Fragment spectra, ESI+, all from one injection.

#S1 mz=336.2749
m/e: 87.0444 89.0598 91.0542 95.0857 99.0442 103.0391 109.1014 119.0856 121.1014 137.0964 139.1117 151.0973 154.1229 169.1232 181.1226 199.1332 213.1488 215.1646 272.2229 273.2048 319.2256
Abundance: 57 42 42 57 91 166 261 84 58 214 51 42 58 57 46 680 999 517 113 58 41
Tentative composition C17H38NO5+. A better scan would help confirm this. Much of the strong signal is not assigned to this ion. Retention time: 10.5 min.

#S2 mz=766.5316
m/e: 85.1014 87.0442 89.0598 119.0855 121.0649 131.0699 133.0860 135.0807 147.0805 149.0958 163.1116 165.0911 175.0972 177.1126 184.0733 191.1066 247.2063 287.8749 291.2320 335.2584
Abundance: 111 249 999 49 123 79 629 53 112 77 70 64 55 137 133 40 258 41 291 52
label: [C6H13+] [C4H7O2+] [C4H9O2+] [C9H11+] [C8H9O+] [C6H11O3+] [C6H13O3+] [C9H11O+] [C10H11O+] [C10H13O+] [C11H15O+] [C10H13O2+] [C8H15O4+] [C8H17O4+] [C9H12O4+•] [C12H15O2+] [C17H27O+] - [C19H31O2+] [C21H35O3+]
Tentatively CCCCCCCCCc1ccc(OCCOCCOCCOCCOCCOCCOCCOCCOCCOCCOCCOCCO)cc1 or a related isomer (C39H72O13, [M+NH4]+). (p = 0.52). Retention time: 10.5 min.
Possible structures for C39H72O13 [M+NH4]+ (probability): CCCCCCCCCc1ccc(OCCOCCOCCOCCOCCOCCOCCOCCOCCOCCOCCOCCO)cc1, p=0.33; CCCCCCC(C)(C)c1ccc(OCCOCCOCCOCCOCCOCCOCCOCCOCCOCCOCCOCCO)cc1, p=0.04; other, p=0.63

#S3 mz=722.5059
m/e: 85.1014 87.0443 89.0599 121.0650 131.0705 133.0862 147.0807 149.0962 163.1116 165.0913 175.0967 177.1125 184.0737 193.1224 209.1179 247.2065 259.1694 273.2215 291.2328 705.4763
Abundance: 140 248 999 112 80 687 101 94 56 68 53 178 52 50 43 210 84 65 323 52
label: [C6H13+] [C4H7O2+] [C4H9O2+] [C8H9O+] [C6H11O3+] [C6H13O3+] [C10H11O+] [C10H13O+] [C11H15O+] [C10H13O2+] [C8H15O4+] [C8H17O4+] - [C12H17O2+] [C12H17O3+] [C17H27O+] [C17H23O2+] [C19H29O+] [C19H31O2+] -
Tentatively CCCCCCCCCc1ccc(OCCOCCOCCOCCOCCOCCOCCOCCOCCOCCOCCO)cc1 or a related isomer (C37H68O12, [M+NH4]+). (p = 0.52). Retention time: 10.5 min.
Possible structures for C37H68O12 [M+NH4]+ (probability): CCCCCCCCCc1ccc(OCCOCCOCCOCCOCCOCCOCCOCCOCCOCCOCCO)cc1, p=0.37; CCCCCCC(C)(C)c1ccc(OCCOCCOCCOCCOCCOCCOCCOCCOCCOCCOCCO)cc1, p=0.11; CCC(C)CCC(CC)c1ccc(OCCOCCOCCOCCOCCOCCOCCOCCOCCOCCOCCO)cc1, p=0.06; other, p=0.46

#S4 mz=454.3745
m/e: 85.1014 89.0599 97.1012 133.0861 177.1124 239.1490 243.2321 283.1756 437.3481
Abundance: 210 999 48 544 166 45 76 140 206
label: [C6H13+] [C4H9O2+] [C7H13+] [C6H13O3+] [C8H17O4+] [C10H23O6+] [C15H31O2+] [C12H27O7+] [C23H49O7+ loss of NH3]
Tentatively CCCCCCCCCCCOCCOCCOCCOCCOCCOCCO or a related isomer (C23H48O7, [M+NH4]+). (p = 0.66). Retention time: 10.5 min.
Possible structures for C23H48O7 [M+NH4]+ (probability): CCCCCCCCCCCOCCOCCOCCOCCOCCOCCO, p=0.66; other, p=0.34

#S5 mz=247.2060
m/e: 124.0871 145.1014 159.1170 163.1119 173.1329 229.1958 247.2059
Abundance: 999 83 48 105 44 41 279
The ion is C17H27O+. Possibly formed in the source. Retention time: 10.5 min.

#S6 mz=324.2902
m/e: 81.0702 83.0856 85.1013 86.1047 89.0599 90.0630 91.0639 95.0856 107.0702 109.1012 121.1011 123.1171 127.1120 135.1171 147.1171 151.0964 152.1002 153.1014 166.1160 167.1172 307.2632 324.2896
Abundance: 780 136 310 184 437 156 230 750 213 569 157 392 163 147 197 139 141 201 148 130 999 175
label: [C6H9+] [C6H11+] [C6H13+] - - - - [C7H11+] - [C8H13+] [C9H13+] [C9H15+] [C8H15O+] [C10H15+] [C11H15+] - - - - - [C20H35O2+ loss of NH3] [C20H38NO2+ (precursor)]
Tentative composition C20H38NO2+. This ion alone may not settle the call. (p = 0.73). Retention time: 10.5 min.

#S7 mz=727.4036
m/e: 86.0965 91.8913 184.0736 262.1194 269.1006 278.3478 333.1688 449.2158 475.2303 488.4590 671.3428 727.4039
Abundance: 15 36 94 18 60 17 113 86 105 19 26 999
Precursor loses C4H8 to 671.3428. Low-mass fragments fit 86.0965 C5H12N+. Retention time: 10.5 min.

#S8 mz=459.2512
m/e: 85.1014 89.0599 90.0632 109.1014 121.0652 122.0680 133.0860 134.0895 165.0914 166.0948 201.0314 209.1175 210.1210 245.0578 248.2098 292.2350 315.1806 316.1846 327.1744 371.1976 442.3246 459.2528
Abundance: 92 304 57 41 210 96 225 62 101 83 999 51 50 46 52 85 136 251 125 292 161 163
Low-mass fragments fit 165.0914 C10H13O2+, 133.0860 C6H13O3+, 121.0652 C8H9O+, 89.0599 C4H9O2+, 85.1014 C6H13+. Often a marker: 133.0860 (polyethylene glycol unit), 89.0599 (polyethylene glycol unit); isomers are possible. Retention time: 10.6 min.

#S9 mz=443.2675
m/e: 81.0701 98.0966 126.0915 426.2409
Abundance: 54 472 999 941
Precursor loses NH3 to 426.2409. Tentative formulas, best first: C27H36N2NaO2+ 0.58; C23H40ClN2O4+ 0.15. If right, neutral C27H36N2O2, [M+Na]+. If C27H36N2NaO2+: fragment formulas: 426.2409 C27H33NNaO2+, 126.0915 C7H12NO+, 98.0966 C6H12N+, 81.0701 C6H9+. Retention time: 10.6 min.

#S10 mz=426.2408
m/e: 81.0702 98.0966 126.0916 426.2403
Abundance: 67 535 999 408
Tentative formulas, best first: C22H37NO5P+ 0.78; C27H33NNaO2+ 0.08. If right, neutral C22H36NO5P, [M+H]+. If C22H37NO5P+: fragments: 126.0916 C7H12NO+, 98.0966 C6H12N+, 81.0702 C6H9+. Retention time: 10.6 min.

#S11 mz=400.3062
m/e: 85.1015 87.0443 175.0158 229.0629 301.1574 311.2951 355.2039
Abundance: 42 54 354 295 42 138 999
The ion is C22H42NO5+. A better scan would help confirm this. Much of the strong signal is not assigned to this ion. Retention time: 10.6 min.

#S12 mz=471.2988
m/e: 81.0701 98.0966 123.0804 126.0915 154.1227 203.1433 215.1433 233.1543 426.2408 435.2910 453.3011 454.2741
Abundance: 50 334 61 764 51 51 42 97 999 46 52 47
Precursor loses C2H7N to 426.2408. Low-mass fragments fit 154.1227 C9H16NO+, 126.0915 C7H12NO+, 123.0804 C8H11O+, 98.0966 C6H12N+, 81.0701 C6H9+. Retention time: 10.6 min.

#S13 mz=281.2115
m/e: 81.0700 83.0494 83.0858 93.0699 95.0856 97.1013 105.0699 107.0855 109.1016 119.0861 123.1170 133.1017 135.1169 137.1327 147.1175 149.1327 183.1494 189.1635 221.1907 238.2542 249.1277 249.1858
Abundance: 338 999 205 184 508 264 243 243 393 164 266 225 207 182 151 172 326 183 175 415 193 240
label: [C6H9+] [C5H7O+] [C6H11+] [C7H9+] [C7H11+] [C7H13+] [C8H9+] [C8H11+] [C8H13+] [C9H11+] [C9H15+] [C10H13+] [C10H15+] [C10H17+] [C11H15+] [C11H17+] - [C14H21+ loss of C3H8O3] [C15H25O+ loss of C2H4O2] - - [C16H25O2+ loss of CH4O]
C17H29O3+; most likely C17H28O3 as [M+H]+. No structure assigned. (p = 0.73). Retention time: 10.7 min.
Possible structures for C17H28O3 [M+H]+ (probability): COC(=O)CCC1C(=O)CCC2C(C)(C)CCCC12C, p=0.07; juvenile hormone II, CCC1(C)OC1CCC(C)=CCCC(C)=CC(=O)OC, p=0.03; other, p=0.90

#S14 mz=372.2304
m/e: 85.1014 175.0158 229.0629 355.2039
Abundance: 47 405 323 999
label: [C6H13+] [C6H8O4P+] [C10H14O4P+] [C19H32O4P+ loss of NH3]
Tentative composition C19H35NO4P+. This ion alone may not settle the call. (p = 0.89). Retention time: 10.7 min.

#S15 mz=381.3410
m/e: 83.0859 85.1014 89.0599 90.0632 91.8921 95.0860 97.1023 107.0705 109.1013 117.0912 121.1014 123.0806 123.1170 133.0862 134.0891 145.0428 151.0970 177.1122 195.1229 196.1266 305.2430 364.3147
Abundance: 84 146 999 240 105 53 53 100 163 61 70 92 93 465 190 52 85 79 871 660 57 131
Precursor loses NH3 to 364.3147. Low-mass fragments fit 151.0970 C6H15O4+, 133.0862 C6H13O3+, 123.1170 C9H15+, 123.0806 C8H11O+, 121.1014 C9H13+, 117.0912 C6H13O2+, 109.1013 C8H13+, 107.0705 C4H11O3+, 95.0860 C7H11+, 89.0599 C4H9O2+, 85.1014 C6H13+, 83.0859 C6H11+. Often a marker: 133.0862 (polyethylene glycol unit), 89.0599 (polyethylene glycol unit); isomers are possible. Retention time: 10.7 min.

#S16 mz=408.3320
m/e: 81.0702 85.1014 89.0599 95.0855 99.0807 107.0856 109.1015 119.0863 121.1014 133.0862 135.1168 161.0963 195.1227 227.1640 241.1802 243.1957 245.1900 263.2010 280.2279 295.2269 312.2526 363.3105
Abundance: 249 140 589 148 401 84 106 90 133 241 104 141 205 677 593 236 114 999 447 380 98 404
label: [C6H9+] [C6H13+] - [C7H11+] [C6H11O+] [C8H11+] [C8H13+] [C9H11+] [C9H13+] - [C10H15+] [C11H13O+] [C8H19O5+] - - - - - - [C18H31O3+] [C18H34NO3+ loss of C3H12O3] [C20H43O5+ loss of CH3NO]
C21H46NO6+; most likely C21H42O6 as [M+NH4]+. No structure assigned. A better scan would help confirm this. (p = 0.87). Retention time: 10.8 min.
Possible structures for C21H42O6 [M+NH4]+ (probability): 2-[2-[2-(2-tridecoxyethoxy)ethoxy]ethoxy]acetic acid, CCCCCCCCCCCCCOCCOCCOCCOCC(=O)O, p=0.29; other, p=0.71

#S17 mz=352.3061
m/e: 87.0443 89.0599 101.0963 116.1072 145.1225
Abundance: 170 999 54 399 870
Low-mass fragments fit 145.1225 C8H17O2+, 116.1072 C6H14NO+, 101.0963 C6H13O+, 89.0599 C4H9O2+, 87.0443 C4H7O2+. Often a marker: 89.0599 (polyethylene glycol unit); isomers are possible. Retention time: 10.8 min.

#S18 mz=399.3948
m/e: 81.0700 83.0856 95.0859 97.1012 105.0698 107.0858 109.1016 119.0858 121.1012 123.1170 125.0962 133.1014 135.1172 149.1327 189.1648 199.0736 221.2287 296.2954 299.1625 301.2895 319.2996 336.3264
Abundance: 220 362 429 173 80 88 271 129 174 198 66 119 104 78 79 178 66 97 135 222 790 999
Low-mass fragments fit 149.1327 C11H17+, 135.1172 C10H15+, 133.1014 C10H13+, 125.0962 C8H13O+, 123.1170 C9H15+, 121.1012 C9H13+, 119.0858 C9H11+, 109.1016 C8H13+, 107.0858 C8H11+, 105.0698 C8H9+, 97.1012 C7H13+, 95.0859 C7H11+, 83.0856 C6H11+, 81.0700 C6H9+. Tentative formulas, best first: C24H51N2O2+ 0.24. Retention time: 10.8 min.

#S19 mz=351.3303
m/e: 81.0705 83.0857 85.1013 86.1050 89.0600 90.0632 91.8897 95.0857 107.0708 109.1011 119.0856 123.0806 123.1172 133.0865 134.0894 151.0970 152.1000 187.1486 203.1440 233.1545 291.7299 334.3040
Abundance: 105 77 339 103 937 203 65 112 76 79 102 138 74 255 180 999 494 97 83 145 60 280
Precursor loses NH3 to 334.3040. Low-mass fragments fit 151.0970 C6H15O4+, 133.0865 C6H13O3+, 123.1172 C9H15+, 123.0806 C8H11O+, 119.0856 C9H11+, 109.1011 C8H13+, 107.0708 C4H11O3+, 95.0857 C7H11+, 89.0600 C4H9O2+, 85.1013 C6H13+, 83.0857 C6H11+, 81.0705 C6H9+. Often a marker: 133.0865 (polyethylene glycol unit), 89.0600 (polyethylene glycol unit); isomers are possible. Retention time: 10.8 min.

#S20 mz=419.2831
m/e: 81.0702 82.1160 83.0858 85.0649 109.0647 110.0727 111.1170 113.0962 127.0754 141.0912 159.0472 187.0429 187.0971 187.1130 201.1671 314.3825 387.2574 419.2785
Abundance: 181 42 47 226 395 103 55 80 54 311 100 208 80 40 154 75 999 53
Precursor loses CH4O to 387.2574. Low-mass fragments fit 141.0912 C8H13O2+, 127.0754 C7H11O2+, 113.0962 C7H13O+, 111.1170 C8H15+, 109.0647 C7H9O+, 85.0649 C5H9O+, 81.0702 C6H9+. Tentative formulas, best first: C22H43O5S+ 0.46. Retention time: 10.8 min.

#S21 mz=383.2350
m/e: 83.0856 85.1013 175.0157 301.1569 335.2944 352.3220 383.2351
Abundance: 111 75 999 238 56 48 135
Low-mass fragments fit 85.1013 C6H13+, 83.0856 C6H11+. Tentative formulas, best first: C21H36O4P+ 0.40; C26H32NaO+ 0.08. Retention time: 10.9 min.

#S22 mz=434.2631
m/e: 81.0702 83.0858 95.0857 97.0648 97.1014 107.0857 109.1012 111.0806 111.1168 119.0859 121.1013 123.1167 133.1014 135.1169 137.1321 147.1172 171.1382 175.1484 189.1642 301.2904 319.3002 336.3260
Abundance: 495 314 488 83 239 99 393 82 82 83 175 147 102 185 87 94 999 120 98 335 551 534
Low-mass fragments fit 171.1382 C10H19O2+, 147.1172 C11H15+, 137.1321 C10H17+, 135.1169 C10H15+, 133.1014 C10H13+, 123.1167 C9H15+, 121.1013 C9H13+, 119.0859 C9H11+, 111.1168 C8H15+, 111.0806 C7H11O+, 109.1012 C8H13+, 107.0857 C8H11+, 97.1014 C7H13+, 97.0648 C6H9O+, 95.0857 C7H11+, 83.0858 C6H11+, 81.0702 C6H9+. Retention time: 11.0 min.

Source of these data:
Source given for the study: Ocean Environmental Samples
MS platform: Q Exactive
Sample metadata: method: Q Exactive LC-MS
Dataset: 220420 PlumesBlooms EnvMetabOrbi
Keywords: Ocean
MassIVE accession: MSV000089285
